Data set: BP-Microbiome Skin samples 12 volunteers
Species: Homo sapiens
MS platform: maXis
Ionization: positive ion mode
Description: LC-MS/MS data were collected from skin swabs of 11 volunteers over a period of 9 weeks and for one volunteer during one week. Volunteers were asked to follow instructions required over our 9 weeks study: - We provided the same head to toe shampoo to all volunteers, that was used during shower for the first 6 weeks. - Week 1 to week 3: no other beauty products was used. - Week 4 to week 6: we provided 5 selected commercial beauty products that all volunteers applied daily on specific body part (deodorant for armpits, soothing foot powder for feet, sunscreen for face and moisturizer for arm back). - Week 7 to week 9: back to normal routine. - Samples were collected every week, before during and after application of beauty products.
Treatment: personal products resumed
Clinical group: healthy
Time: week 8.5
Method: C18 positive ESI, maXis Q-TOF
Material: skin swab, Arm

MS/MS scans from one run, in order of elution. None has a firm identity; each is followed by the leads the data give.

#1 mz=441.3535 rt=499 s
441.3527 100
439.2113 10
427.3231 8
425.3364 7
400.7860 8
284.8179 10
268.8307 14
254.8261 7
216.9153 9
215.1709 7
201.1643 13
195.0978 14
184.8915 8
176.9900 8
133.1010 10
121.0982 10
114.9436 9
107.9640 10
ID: Tentative composition C24H50NaO5+. This ion alone may not settle the call.

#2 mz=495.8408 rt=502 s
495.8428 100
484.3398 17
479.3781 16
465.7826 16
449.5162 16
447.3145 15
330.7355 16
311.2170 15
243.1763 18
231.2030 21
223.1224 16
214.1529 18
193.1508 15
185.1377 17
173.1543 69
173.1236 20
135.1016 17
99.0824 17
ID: Small ions: 135.1016 C6H15O3+. Formula: undetermined. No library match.

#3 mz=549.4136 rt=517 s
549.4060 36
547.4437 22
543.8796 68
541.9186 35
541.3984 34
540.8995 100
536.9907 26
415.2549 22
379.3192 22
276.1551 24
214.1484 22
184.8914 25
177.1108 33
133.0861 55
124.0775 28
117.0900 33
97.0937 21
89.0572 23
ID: Formula: undetermined. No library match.

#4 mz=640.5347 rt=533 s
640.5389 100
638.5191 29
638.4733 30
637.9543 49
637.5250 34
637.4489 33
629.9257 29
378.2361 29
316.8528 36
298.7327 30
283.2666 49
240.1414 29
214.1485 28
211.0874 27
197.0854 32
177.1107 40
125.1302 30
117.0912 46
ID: Tentative composition C34H74NO9+. A better scan would help confirm this. Much of the strong signal is not assigned to this ion.

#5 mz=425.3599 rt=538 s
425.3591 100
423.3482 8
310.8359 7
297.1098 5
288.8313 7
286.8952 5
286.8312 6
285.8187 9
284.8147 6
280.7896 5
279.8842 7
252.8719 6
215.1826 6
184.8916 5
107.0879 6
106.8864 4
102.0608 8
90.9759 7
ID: Ion formula C24H50NaO4+; adduct and structure open. This ion alone may not settle the call.

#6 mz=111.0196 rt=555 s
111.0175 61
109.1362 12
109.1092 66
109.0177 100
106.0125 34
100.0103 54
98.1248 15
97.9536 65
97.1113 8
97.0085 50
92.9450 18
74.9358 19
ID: Tentative composition C2H8O3P+. A better scan would help confirm this. Much of the strong signal is not assigned to this ion.

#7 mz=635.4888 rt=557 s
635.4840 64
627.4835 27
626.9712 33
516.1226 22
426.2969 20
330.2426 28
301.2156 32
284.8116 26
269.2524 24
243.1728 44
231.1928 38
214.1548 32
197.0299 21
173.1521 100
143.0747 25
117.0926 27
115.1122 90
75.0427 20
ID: Small ions: 75.0427 C3H7O2+. Formula: undetermined. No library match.

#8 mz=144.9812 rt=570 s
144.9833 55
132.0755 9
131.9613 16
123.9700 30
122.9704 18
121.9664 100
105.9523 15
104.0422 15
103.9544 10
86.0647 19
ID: Likely inorganic or metal-containing ion.

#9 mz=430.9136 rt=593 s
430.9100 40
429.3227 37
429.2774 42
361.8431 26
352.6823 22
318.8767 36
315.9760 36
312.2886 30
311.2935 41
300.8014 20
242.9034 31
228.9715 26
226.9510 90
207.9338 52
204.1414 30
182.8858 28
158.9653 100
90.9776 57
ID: Likely inorganic or metal-containing ion. A better scan would help confirm this.

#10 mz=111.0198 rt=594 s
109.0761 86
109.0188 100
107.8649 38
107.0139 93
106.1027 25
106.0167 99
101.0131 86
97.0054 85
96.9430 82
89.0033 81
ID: Tentative composition C2H8O3P+. A better scan would help confirm this. Much of the strong signal is not assigned to this ion.
